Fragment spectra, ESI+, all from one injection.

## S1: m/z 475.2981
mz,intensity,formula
364.1756,26,
363.1729,82,C20H28O4P+
309.1137,5,
308.1176,18,
307.1114,100,C16H20O4P+
252.0507,19,
251.0473,91,C12H12O4P+
147.1164,5,C11H15+
133.1054,5,
-> C28H44O4P+; most likely C28H43O4P as [M+H]+. No structure assigned. Likely class: Organic phosphoric acids and derivatives. (p = 0.90). RT 469 s.
Candidates for C28H43O4P [M+H]+, with the chance of each: bis(2,4-ditert-butylphenyl) hydrogen phosphate, CC(C)(C)c1ccc(OP(=O)(O)Oc2ccc(C(C)(C)C)cc2C(C)(C)C)c(C(C)(C)C)c1: 0.30; bis(2,6-ditert-butylphenyl) hydrogen phosphate, CC(C)(C)c1cccc(C(C)(C)C)c1OP(=O)(O)Oc1c(C(C)(C)C)cccc1C(C)(C)C: 0.07; CC(C)(C)CC(C)(C)c1ccc(OP(=O)(O)Oc2ccc(C(C)(C)CC(C)(C)C)cc2)cc1: 0.04; bis(3,5-ditert-butylphenyl) hydrogen phosphate, CC(C)(C)c1cc(OP(=O)(O)Oc2cc(C(C)(C)C)cc(C(C)(C)C)c2)cc(C(C)(C)C)c1: 0.03; something else: 0.56

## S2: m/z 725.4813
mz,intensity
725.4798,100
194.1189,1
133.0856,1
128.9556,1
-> Best ion formula, uncertain: C38H70NaO11+. Another ion of the same compound would help confirm this. RT 460 s.

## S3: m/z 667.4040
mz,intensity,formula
667.4023,100,C34H60NaO11+ precursor
233.1914,1,C16H25O+
87.0446,1,C4H7O2+
-> Tentatively CCCCCCCCc1ccc(OCCOCCOCCOCCOCCOCCOCCOCCOCCOC(C)=O)cc1 or a related isomer (C34H60O11, [M+Na]+). Another ion of the same compound would help confirm this. (p = 0.51). RT 426 s.

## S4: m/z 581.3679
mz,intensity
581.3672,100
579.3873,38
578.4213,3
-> Composition C30H54NaO9+; not identified further. Another ion of the same compound would help confirm this. RT 449 s.

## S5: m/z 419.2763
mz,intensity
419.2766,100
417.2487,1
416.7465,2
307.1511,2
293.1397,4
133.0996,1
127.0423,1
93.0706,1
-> Best ion formula, uncertain: C23H40NaO5+. This scan alone may not settle the call. RT 416 s.

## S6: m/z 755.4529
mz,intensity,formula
755.4549,100,C38H68NaO13+ precursor
177.1127,3,C8H17O4+
89.0613,2,
-> C38H68NaO13+; most likely C38H68O13 as [M+Na]+. No structure assigned. Another ion of the same compound would help confirm this. (p = 0.79). RT 426 s.

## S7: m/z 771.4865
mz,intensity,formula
771.4855,100,C39H72NaO13+ precursor
133.0846,1,
89.0590,1,C4H9O2+
-> Best ion formula, uncertain: C39H72NaO13+. Another ion of the same compound would help confirm this. (p = 0.68). RT 418 s.

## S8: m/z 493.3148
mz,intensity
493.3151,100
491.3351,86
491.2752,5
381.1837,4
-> Best ion formula, uncertain: C26H46NaO7+. Another ion of the same compound would help confirm this. RT 452 s.

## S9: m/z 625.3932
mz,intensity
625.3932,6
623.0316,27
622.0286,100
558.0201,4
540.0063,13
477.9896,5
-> Best ion formula, uncertain: C34H57O10+. This spectrum alone may not be enough to confirm it. Much of the strong signal is not assigned to this ion. RT 454 s.

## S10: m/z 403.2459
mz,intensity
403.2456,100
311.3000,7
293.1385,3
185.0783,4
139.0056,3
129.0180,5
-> Best ion formula, uncertain: C22H36NaO5+. RT 439 s.

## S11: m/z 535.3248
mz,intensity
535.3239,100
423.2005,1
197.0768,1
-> Best ion formula, uncertain: C28H48NaO8+. This scan alone may not settle the call. RT 430 s.

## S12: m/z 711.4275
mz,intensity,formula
711.4284,100,C36H64NaO12+ precursor
708.4827,1,
277.2150,1,C16H30NaO2+
233.1891,1,C14H26NaO+
87.0446,1,C4H7O2+
-> Best ion formula, uncertain: C36H64NaO12+. (p = 0.59). RT 425 s.
Candidates for C36H64O12 [M+Na]+, with the chance of each: CCCCCCCCc1ccc(OCCOCCOCCOCCOCCOCCOCCOCCOCCOCCOC(C)=O)cc1: 0.41; something else: 0.59

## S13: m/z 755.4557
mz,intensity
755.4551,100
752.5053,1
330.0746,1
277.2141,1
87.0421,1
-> Composition C38H68NaO13+; not identified further. Another ion of the same compound would help confirm this. RT 424 s.

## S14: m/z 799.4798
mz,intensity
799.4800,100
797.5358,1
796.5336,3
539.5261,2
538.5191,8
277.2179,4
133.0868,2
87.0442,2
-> Best ion formula, uncertain: C40H72NaO14+. Another ion of the same compound would help confirm this. RT 424 s.

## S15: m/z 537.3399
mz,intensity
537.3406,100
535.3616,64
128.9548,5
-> Best ion formula, uncertain: C28H50NaO8+. Another ion of the same compound would help confirm this. RT 452 s.

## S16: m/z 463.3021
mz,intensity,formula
463.3031,100,C25H44NaO6+ precursor
461.2888,4,
460.2724,1,
337.1614,3,C16H26NaO6+
243.1210,1,C10H20NaO5+
199.0934,1,
156.0768,1,
127.0364,1,C4H8NaO3+
111.0418,1,C4H8NaO2+
-> Best ion formula, uncertain: C25H44NaO6+. This scan alone may not settle the call. (p = 0.59). RT 415 s.

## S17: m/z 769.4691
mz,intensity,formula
769.4710,100,C39H70NaO13+ precursor
278.2245,1,C18H30O2+•
277.2164,1,C18H29O2+
156.0129,1,
101.0599,1,C5H9O2+
-> Best ion formula, uncertain: C39H70NaO13+. Another ion of the same compound would help confirm this. (p = 0.64). RT 438 s.

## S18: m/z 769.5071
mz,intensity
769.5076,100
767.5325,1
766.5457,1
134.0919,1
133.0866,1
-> Best ion formula, uncertain: C40H74NaO12+. Another ion of the same compound would help confirm this. RT 462 s.

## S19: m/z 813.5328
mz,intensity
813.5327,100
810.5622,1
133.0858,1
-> Best ion formula, uncertain: C42H78NaO13+. Another ion of the same compound would help confirm this. RT 460 s.

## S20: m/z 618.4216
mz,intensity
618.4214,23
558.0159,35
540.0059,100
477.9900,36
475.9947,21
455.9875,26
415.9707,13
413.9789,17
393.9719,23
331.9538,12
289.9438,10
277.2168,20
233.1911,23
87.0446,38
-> Composition C32H60NO10+; not identified further. Much of the strong signal is not assigned to this ion. RT 429 s.

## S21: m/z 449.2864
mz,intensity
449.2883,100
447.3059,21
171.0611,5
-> Best ion formula, uncertain: C24H42NaO6+. Another ion of the same compound would help confirm this. RT 454 s.

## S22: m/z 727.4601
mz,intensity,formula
727.4606,100,C37H68NaO12+ precursor
344.2215,1,
133.0867,1,C6H13O3+
89.0589,1,
-> Tentatively CCCCCCCCCc1ccc(OCCOCCOCCOCCOCCOCCOCCOCCOCCOCCOCCO)cc1 (C37H68O12, [M+Na]+). Another ion of the same compound would help confirm this. (p = 0.58). RT 419 s.

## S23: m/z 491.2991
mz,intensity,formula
491.2986,100,C26H44NaO7+ precursor
379.1718,2,C18H28NaO7+
241.1045,1,C10H18NaO5+
198.0872,1,
184.0672,1,
169.0464,1,
-> C26H44NaO7+; most likely C26H44O7 as [M+Na]+. No structure assigned. (p = 0.81). RT 433 s.

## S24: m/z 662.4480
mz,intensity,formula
662.4480,75,C34H64NO11+ precursor
321.2455,11,C23H31N+•
278.2222,15,
277.2162,66,C18H29O2+
234.1963,8,
233.1904,63,C16H25O+
219.1220,8,
209.1173,11,C12H17O3+
165.0911,26,C10H13O2+
147.0810,15,C10H11O+
133.0862,14,C6H13O3+
121.0647,12,C8H9O+
89.0593,12,C4H9O2+
87.0448,100,C4H7O2+
-> Tentatively CCCCCCCCc1ccc(OCCOCCOCCOCCOCCOCCOCCOCCOCCOC(C)=O)cc1 or a related isomer (C34H60O11, [M+NH4]+). (p = 0.52). RT 427 s.
Candidates for C34H60O11 [M+NH4]+, with the chance of each: CCCCCCCCc1ccc(OCCOCCOCCOCCOCCOCCOCCOCCOCCOC(C)=O)cc1: 0.22; CC(=O)OCCOCCOCCOCCOCCOCCOCCOCCOCCOc1ccc(C(C)(C)CC(C)(C)C)cc1 (in silico): 0.06; something else: 0.72

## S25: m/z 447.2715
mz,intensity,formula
447.2724,100,C24H40NaO6+ precursor
335.1471,2,C16H24NaO6+
213.0746,1,C8H14NaO5+
166.0950,1,
165.0921,7,C10H13O2+
154.0624,1,C8H10O3+•
-> C24H40NaO6+; most likely C24H40O6 as [M+Na]+. No structure assigned. This scan alone may not settle the call. (p = 0.86). RT 435 s.

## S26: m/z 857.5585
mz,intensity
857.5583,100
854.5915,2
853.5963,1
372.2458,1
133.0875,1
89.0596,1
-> Best ion formula, uncertain: C44H82NaO14+. Another ion of the same compound would help confirm this. RT 459 s.

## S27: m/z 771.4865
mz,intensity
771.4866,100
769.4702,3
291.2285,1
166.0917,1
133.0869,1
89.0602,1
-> Best ion formula, uncertain: C39H72NaO13+. Another ion of the same compound would help confirm this. RT 413 s.

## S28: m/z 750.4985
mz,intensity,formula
750.4990,100,C38H72NO13+ precursor
321.2402,7,
278.2206,10,
277.2164,65,C18H29O2+
234.1939,8,
233.1894,33,
219.1245,15,
175.0971,7,C8H15O4+
165.0903,13,
147.0805,10,C10H11O+
133.0866,10,C6H13O3+
131.0708,15,C6H11O3+
121.0645,13,C8H9O+
87.0441,73,C4H7O2+
-> Tentatively CCCCCCCCc1ccc(OCCOCCOCCOCCOCCOCCOCCOCCOCCOCCOCCOC(C)=O)cc1 or a related isomer (C38H68O13, [M+NH4]+). (p = 0.51). RT 424 s.
Candidates for C38H68O13 [M+NH4]+, with the chance of each: CCCCCCCCc1ccc(OCCOCCOCCOCCOCCOCCOCCOCCOCCOCCOCCOC(C)=O)cc1: 0.30; CC(=O)OCCOCCOCCOCCOCCOCCOCCOCCOCCOCCOCCOc1ccc(C(C)(C)CC(C)(C)C)cc1 (in silico): 0.11; something else: 0.59

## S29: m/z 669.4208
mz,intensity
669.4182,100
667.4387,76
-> Best ion formula, uncertain: C34H62NaO11+. Another ion of the same compound would help confirm this. RT 446 s.

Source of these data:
Organism: Homo sapiens
Acquired on: maXis
Preparation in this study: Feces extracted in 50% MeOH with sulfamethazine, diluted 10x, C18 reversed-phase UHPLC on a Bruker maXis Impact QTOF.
Sample metadata: treatment: with buffer; extract: 50% methanol; clinical group: HIV infection with opioid and methamphetamine addiction; material: feces; method: C18 RP-UHPLC, Bruker maXis Impact
Study: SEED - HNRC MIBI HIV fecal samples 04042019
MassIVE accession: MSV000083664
